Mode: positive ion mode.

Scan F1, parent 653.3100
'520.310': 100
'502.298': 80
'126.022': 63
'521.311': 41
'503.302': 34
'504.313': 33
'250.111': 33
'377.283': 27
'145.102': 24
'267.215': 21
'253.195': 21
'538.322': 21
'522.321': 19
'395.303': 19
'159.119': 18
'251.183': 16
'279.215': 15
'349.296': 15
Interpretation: Low-mass fragments fit 145.102 C11H13+. No confident formula. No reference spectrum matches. Retention time: 4.6 min.

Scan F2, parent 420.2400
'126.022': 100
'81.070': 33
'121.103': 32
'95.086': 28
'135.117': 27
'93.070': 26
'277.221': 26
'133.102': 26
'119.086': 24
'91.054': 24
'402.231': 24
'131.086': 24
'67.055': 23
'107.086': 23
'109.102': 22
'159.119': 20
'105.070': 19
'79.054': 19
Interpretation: C20H38NO6S+; most likely C20H37NO6S as [M+H]+. No structure assigned. Retention time: 4.6 min.
Fragment ions: m/z 67.055 C5H7+ | m/z 79.054 C6H7+ | m/z 81.070 C6H9+ | m/z 91.054 C7H7+ | m/z 93.070 C7H9+ | m/z 95.086 C7H11+ | m/z 105.070 C8H9+ | m/z 107.086 C8H11+ | m/z 109.102 C8H13+ | m/z 119.086 C9H11+ | m/z 126.022 C2H8NO3S+ | m/z 131.086 C10H11+ | m/z 133.102 C10H13+ | m/z 135.117 C10H15+ | m/z 277.221 C15H33O2S+ | m/z 402.231 C20H36NO5S+

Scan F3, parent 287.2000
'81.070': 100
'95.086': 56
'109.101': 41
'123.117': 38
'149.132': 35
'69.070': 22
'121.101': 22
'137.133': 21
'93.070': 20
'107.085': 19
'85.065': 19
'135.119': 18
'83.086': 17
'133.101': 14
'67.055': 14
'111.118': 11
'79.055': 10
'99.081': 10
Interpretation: Composition C19H27O2+; not identified further. A better scan would help confirm this. Retention time: 4.6 min.
Fragment ions: m/z 67.055 C5H7+ | m/z 69.070 C5H9+ | m/z 79.055 C6H7+ | m/z 81.070 C6H9+ | m/z 83.086 C6H11+ | m/z 85.065 C5H9O+ | m/z 93.070 C7H9+ | m/z 95.086 C7H11+ | m/z 99.081 C6H11O+ | m/z 107.085 C8H11+ | m/z 109.101 C8H13+ | m/z 111.118 C8H15+ | m/z 121.101 C9H13+ | m/z 123.117 C9H15+ | m/z 133.101 C10H13+ | m/z 137.133 C10H17+ | m/z 149.132 C11H17+

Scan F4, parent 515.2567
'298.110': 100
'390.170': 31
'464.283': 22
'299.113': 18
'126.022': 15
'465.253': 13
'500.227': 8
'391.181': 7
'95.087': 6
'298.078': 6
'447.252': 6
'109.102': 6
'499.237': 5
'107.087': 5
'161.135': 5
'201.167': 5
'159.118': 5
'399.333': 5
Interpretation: Low-mass fragments fit 109.102 C8H13+, 95.087 C7H11+. No confident formula. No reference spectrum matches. Retention time: 4.7 min.

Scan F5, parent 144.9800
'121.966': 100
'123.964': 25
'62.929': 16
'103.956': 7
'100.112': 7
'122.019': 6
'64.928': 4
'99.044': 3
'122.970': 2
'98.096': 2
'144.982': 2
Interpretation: Reads as inorganic or metal-containing ion. Retention time: 4.7 min.

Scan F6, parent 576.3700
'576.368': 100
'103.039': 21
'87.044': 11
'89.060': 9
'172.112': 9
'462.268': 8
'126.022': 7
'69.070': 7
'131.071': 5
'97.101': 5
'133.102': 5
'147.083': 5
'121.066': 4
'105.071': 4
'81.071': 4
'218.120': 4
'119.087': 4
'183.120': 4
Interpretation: Low-mass fragments fit 172.112 C12H14N+, 133.102 C10H13+, 105.071 C8H9+, 103.039 C4H7O3+, 97.101 C7H13+, 89.060 C4H9O2+, 87.044 C4H7O2+, 81.071 C6H9+, 69.070 C5H9+. No confident formula. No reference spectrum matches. Retention time: 4.7 min.

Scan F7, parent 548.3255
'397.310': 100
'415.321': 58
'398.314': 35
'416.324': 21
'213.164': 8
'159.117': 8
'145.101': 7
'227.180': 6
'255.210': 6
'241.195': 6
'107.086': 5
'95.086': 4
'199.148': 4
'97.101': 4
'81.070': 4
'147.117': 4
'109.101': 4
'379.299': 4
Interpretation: C27H50NO8S+; most likely C27H46O8S as [M+NH4]+. No structure assigned. Retention time: 4.6 min.

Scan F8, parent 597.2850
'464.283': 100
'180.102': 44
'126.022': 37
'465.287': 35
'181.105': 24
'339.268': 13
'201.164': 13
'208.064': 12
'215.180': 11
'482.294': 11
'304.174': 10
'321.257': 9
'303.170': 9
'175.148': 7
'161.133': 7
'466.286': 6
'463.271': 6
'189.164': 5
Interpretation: Likely Taurochenodeoxycholic acid 3-sulfate, CC(CCC(=O)NCCS(=O)(=O)O)C1CCC2C3C(O)CC4CC(OS(=O)(=O)O)CCC4(C)C3CCC12C or a close isomer (C26H45NO9S2, [M+NH4]+). Likely class: Steroids and steroid derivatives. Retention time: 4.5 min.
Structure candidates for C26H45NO9S2 [M+NH4]+, most likely first: Taurochenodeoxycholic acid 3-sulfate, CC(CCC(=O)NCCS(=O)(=O)O)C1CCC2C3C(O)CC4CC(OS(=O)(=O)O)CCC4(C)C3CCC12C 0.37 | Taurochenodeoxycholic acid 7-sulfate, CC(CCC(=O)NCCS(=O)(=O)O)C1CCC2C3C(OS(=O)(=O)O)CC4CC(O)CCC4(C)C3CCC12C 0.12 | taurodeoxycholic acid 3-sulfate, CC(CCC(=O)NCCS(=O)(=O)O)C1CCC2C3CCC4CC(OS(=O)(=O)O)CCC4(C)C3CC(O)C12C 0.09 | not listed 0.42
Fragment ions: m/z 126.022 C2H8NO3S+ | m/z 161.133 C12H17+ | m/z 175.148 C13H19+ | m/z 180.102 C10H14NO2+ | m/z 181.105 C11H17S+ | m/z 189.164 C14H21+ | m/z 201.164 C15H21+ | m/z 208.064 C7H14NO4S+ | m/z 215.180 C16H23+ | m/z 303.170 C17H23N2O3+ | m/z 339.268 C24H35O+ | m/z 463.271 C23H43O7S+ | m/z 482.294 C23H48NO5S2+

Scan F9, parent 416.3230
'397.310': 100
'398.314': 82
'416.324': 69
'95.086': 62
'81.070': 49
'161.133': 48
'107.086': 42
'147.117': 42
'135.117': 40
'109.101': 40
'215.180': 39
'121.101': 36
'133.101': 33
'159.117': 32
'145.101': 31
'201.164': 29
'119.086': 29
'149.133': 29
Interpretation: Composition C27H43O3+; not identified further. What was isolated is the M+1 isotope of that ion. Retention time: 4.5 min.

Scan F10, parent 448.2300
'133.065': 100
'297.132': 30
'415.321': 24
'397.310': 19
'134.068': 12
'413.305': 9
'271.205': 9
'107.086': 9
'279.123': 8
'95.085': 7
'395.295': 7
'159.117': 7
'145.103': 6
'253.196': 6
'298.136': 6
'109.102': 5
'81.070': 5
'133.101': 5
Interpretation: C24H34NO7+; most likely C24H30O7 as [M+NH4]+. No structure assigned. A better scan would help confirm this. Retention time: 4.7 min.
Fragment ions: m/z 81.070 C6H9+ | m/z 95.085 C7H11+ | m/z 107.086 C8H11+ | m/z 109.102 C8H13+ | m/z 133.065 C9H9O+ | m/z 133.101 C10H13+ | m/z 159.117 C12H15+ | m/z 253.196 C19H25+ | m/z 271.205 C19H27O+ | m/z 279.123 C15H19O5+ | m/z 297.132 C15H21O6+

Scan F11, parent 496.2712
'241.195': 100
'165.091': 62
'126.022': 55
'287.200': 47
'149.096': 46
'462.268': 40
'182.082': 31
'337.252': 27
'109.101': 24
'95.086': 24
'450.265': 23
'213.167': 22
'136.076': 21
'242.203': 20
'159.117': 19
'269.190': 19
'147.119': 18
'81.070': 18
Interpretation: Precursor loses CH2O2 to 450.265. Low-mass fragments fit 159.117 C12H15+, 109.101 C8H13+, 95.086 C7H11+, 81.070 C6H9+. Formula candidates: C26H42NO6S+ (96% of fragment height). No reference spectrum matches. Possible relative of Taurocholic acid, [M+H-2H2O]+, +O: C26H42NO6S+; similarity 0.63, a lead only. Retention time: 4.5 min.

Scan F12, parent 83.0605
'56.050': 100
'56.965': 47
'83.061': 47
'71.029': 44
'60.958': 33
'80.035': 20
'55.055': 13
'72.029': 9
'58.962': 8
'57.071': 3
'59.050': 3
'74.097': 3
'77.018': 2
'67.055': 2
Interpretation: Composition C4H7N2+; not identified further. A better scan would help confirm this. Retention time: 4.7 min.

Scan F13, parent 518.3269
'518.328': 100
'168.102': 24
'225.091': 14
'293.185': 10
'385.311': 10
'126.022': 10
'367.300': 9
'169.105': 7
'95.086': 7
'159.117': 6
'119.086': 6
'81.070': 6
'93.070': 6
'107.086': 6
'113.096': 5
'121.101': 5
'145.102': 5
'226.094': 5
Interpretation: Ion formula probably C30H48NO4S+. A better scan would help confirm this. Retention time: 4.5 min.
Fragment ions: m/z 81.070 C6H9+ | m/z 93.070 C7H9+ | m/z 95.086 C7H11+ | m/z 107.086 C8H11+ | m/z 113.096 C7H13O+ | m/z 119.086 C9H11+ | m/z 121.101 C9H13+ | m/z 126.022 C2H8NO3S+ | m/z 145.102 C11H13+ | m/z 159.117 C12H15+ | m/z 168.102 C9H14NO2+ | m/z 225.091 C15H13O2+ | m/z 385.311 C26H41O2+ | m/z 518.328 precursor

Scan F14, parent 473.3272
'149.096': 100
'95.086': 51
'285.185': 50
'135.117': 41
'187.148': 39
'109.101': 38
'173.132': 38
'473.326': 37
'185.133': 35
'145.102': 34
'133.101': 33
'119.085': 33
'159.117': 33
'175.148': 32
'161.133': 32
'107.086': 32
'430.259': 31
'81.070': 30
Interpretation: C29H45O5+; most likely C29H44O5 as [M+H]+. No structure assigned. Retention time: 4.6 min.
Fragment ions: m/z 81.070 C6H9+ | m/z 95.086 C7H11+ | m/z 107.086 C8H11+ | m/z 109.101 C8H13+ | m/z 119.085 C9H11+ | m/z 133.101 C10H13+ | m/z 135.117 C10H15+ | m/z 145.102 C11H13+ | m/z 149.096 C10H13O+ | m/z 159.117 C12H15+ | m/z 161.133 C12H17+ | m/z 173.132 C13H17+ | m/z 175.148 C13H19+ | m/z 185.133 C14H17+ | m/z 187.148 C14H19+ | m/z 285.185 C19H25O2+ | m/z 473.326 precursor

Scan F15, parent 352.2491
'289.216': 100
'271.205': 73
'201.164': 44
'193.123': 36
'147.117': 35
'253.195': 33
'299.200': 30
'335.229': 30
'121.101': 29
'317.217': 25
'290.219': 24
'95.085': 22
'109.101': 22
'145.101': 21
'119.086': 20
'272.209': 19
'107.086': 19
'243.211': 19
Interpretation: Ion formula probably C20H34NO4+. A better scan would help confirm this. Retention time: 4.6 min.
Fragment ions: m/z 95.085 C7H11+ | m/z 107.086 C8H11+ | m/z 109.101 C8H13+ | m/z 119.086 C9H11+ | m/z 121.101 C9H13+ | m/z 145.101 C11H13+ | m/z 147.117 C11H15+ | m/z 193.123 C12H17O2+ | m/z 201.164 C15H21+ | m/z 243.211 C18H27+ | m/z 253.195 C19H25+ | m/z 271.205 C19H27O+ | m/z 289.216 C19H29O2+ | m/z 299.200 C20H27O2+

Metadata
Sample origin: Mus musculus
Acquired on: Q Exactive
Study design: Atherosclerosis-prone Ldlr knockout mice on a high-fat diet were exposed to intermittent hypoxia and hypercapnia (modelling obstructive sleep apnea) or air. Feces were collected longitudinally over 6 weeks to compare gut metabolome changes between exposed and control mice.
Material: feces
Genotype: Ldlr knockout
Medium: high-fat diet
Method: RPLC positive mode Q Exactive
Time: age 10.5 weeks
Health: healthy
Treatment: air (control)
Study: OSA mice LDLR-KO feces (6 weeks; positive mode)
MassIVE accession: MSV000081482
